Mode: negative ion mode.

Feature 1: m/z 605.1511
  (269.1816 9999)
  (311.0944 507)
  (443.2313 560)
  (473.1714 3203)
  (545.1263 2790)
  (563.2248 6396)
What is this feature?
Tentative composition C28H29O15-. A better scan would help confirm this. Some main peaks are unassigned, so the spectrum may be mixed. It comes off at 86.2 min. Energy setting: 35.

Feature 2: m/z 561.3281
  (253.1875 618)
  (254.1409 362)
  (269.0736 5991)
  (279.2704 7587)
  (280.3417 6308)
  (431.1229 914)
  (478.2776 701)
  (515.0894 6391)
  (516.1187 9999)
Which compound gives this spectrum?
Tentative composition C28H49O11-. Another ion of the same compound would help confirm this. Some main peaks are unassigned, so the spectrum may be mixed. It comes off at 86.2 min. Energy setting: 35.

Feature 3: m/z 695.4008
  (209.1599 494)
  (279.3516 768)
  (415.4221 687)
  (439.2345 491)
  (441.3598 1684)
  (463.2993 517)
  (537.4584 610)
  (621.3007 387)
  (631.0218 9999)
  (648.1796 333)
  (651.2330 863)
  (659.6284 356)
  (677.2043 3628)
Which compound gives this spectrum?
Tentative composition C37H59O12-. Some main peaks are unassigned, so the spectrum may be mixed. It comes off at 86.2 min. Energy setting: 35.

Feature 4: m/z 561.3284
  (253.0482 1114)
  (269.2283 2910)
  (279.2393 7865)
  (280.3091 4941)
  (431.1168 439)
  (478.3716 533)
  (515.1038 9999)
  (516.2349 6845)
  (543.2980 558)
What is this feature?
Tentative composition C28H49O11-. Another ion of the same compound would help confirm this. Some main peaks are unassigned, so the spectrum may be mixed. It comes off at 86.2 min. Energy setting: 35.

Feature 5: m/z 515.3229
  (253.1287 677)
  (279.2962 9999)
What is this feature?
Tentative composition C27H47O9-. A better scan would help confirm this. Some main peaks are unassigned, so the spectrum may be mixed. It comes off at 86.3 min. Energy setting: 35.

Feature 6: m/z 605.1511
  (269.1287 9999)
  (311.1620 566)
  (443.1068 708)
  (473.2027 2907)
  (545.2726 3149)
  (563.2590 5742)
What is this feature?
Tentative composition C28H29O15-. A better scan would help confirm this. Some main peaks are unassigned, so the spectrum may be mixed. It comes off at 86.3 min. Energy setting: 35.

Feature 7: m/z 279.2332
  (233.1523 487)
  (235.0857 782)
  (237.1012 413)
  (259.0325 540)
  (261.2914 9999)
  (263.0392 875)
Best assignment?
Tentative composition C18H31O2-. Some main peaks are unassigned, so the spectrum may be mixed. It comes off at 86.4 min. Energy setting: 35.

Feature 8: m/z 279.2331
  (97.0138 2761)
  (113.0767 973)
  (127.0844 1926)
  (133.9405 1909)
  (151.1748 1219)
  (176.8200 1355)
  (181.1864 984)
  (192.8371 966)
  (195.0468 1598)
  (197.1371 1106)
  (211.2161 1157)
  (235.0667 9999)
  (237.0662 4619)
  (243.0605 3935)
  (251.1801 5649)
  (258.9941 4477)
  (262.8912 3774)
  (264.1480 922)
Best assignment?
Tentative composition C18H31O2-. Some main peaks are unassigned, so the spectrum may be mixed. It comes off at 86.5 min. Energy setting: 35.

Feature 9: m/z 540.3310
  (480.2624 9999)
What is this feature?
Tentative composition C25H51NO9P-. A better scan would help confirm this. Some main peaks are unassigned, so the spectrum may be mixed. It comes off at 86.6 min. Energy setting: 35.

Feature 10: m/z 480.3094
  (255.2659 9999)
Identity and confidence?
Tentative composition C23H47NO7P-. A better scan would help confirm this. Some main peaks are unassigned, so the spectrum may be mixed. The spectrum may be mixed. It comes off at 86.7 min. Energy setting: 35.

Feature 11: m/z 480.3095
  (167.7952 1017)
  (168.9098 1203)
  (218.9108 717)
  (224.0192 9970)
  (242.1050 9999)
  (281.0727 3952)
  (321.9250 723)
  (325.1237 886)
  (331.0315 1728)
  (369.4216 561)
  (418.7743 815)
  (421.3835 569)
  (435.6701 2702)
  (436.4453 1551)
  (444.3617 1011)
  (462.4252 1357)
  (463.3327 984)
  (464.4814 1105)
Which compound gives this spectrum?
Tentative composition C23H47NO7P-. A better scan would help confirm this. It comes off at 86.7 min. Energy setting: 35.

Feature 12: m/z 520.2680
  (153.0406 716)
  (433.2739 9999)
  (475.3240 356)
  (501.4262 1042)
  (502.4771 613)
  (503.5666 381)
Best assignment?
Ranked ion formulas (unconfirmed): C24H43NO9P-, score 0.70; C31H38NO6-, score 0.12. Top candidate: [M-H]- of C24H44NO9P. Under C24H43NO9P-: main product ions: 433.2739 C22H42O6P-, 153.0406 C4H9O6-. It comes off at 86.7 min. Energy setting: 35.

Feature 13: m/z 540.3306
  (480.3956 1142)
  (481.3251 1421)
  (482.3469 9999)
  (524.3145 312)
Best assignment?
Tentative composition C25H51NO9P-. It comes off at 86.7 min. Energy setting: 35.

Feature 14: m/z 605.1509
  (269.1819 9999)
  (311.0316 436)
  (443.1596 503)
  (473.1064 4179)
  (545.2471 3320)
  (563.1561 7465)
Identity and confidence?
Tentative composition C28H29O15-. A better scan would help confirm this. Some main peaks are unassigned, so the spectrum may be mixed. It comes off at 86.8 min. Energy setting: 35.

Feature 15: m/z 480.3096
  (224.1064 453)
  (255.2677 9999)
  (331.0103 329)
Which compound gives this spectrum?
Tentative composition C23H47NO7P-. A better scan would help confirm this. It comes off at 86.8 min. Energy setting: 35.

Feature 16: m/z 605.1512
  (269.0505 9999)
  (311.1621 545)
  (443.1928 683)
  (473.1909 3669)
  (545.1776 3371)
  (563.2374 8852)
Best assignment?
Tentative composition C28H29O15-. A better scan would help confirm this. Some main peaks are unassigned, so the spectrum may be mixed. It comes off at 86.8 min. Energy setting: 35.

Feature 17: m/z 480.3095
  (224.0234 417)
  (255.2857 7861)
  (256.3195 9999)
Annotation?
Tentative composition C23H47NO7P-. A better scan would help confirm this. Some main peaks are unassigned, so the spectrum may be mixed. It comes off at 86.8 min. Energy setting: 35.

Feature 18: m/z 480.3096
  (224.1561 316)
  (255.1961 5512) C15H27O3-
  (256.3015 9999) C17H38N-
Which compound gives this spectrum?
Tentative composition C23H47NO7P-. A better scan would help confirm this. It comes off at 86.8 min. Energy setting: 35.
Possible structures for C23H48NO7P [M-H]- (probability): CCCCCCCCCCCCCCCC(=O)OCC(O)COP(=O)(O)OCCN(C)C, p=7% | CCCCCCCCCCCCCCCC(=O)OC(COCC)COP(=O)(O)OCCN, p=4% | something else, p=89%

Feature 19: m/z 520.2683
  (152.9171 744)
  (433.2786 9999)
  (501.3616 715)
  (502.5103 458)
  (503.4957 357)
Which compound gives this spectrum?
Tentative composition C24H43NO9P-. A better scan would help confirm this. It comes off at 87.1 min. Energy setting: 35.

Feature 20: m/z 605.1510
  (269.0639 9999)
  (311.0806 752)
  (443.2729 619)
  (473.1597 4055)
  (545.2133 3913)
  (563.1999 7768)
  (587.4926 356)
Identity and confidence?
Tentative composition C28H29O15-. A better scan would help confirm this. Some main peaks are unassigned, so the spectrum may be mixed. It comes off at 87.2 min. Energy setting: 35.

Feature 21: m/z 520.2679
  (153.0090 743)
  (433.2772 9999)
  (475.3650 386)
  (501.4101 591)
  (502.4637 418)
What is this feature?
Tentative composition C24H43NO9P-. A better scan would help confirm this. It comes off at 87.2 min. Energy setting: 35.

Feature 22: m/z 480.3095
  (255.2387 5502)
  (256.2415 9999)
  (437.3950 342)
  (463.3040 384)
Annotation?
Tentative composition C23H47NO7P-. It comes off at 87.3 min. Energy setting: 35.
Possible structures for C23H48NO7P [M-H]- (probability): CCCCCCCCCCCCCCCC(=O)OC(COCC)COP(=O)(O)OCCN, p=30% | CCCCCCCCCCCCCCCC(=O)OCC(O)COP(=O)(O)OCCN(C)C, p=8% | something else, p=62%

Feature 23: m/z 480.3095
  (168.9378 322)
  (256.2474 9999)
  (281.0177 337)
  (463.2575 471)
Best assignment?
Tentative composition C23H47NO7P-. A better scan would help confirm this. Some main peaks are unassigned, so the spectrum may be mixed. It comes off at 87.3 min. Energy setting: 35.

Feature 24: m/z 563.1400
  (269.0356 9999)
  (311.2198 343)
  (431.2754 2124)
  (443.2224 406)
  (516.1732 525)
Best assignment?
Tentative composition C26H27O14-. A better scan would help confirm this. Some main peaks are unassigned, so the spectrum may be mixed. The spectrum may be mixed. It comes off at 87.4 min. Energy setting: 35.

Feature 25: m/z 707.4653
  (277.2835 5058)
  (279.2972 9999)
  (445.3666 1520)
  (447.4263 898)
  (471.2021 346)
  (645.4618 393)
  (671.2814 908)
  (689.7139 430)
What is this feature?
Tentative composition C38H69NaO8P-. Another ion of the same compound would help confirm this. Some main peaks are unassigned, so the spectrum may be mixed. It comes off at 87.4 min. Energy setting: 35.

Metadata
Listed for the study as a whole: Petroselinum crispum, blank sample
Mass spectrometer: LTQ-FT (Thermo Fisher Scientific)
This injection: tissue: shoot; treatment: greenhouse grown; organism: Petroselinum crispum; cultivar: Paramount
Project: LC-MS analysis of parsley
Accession: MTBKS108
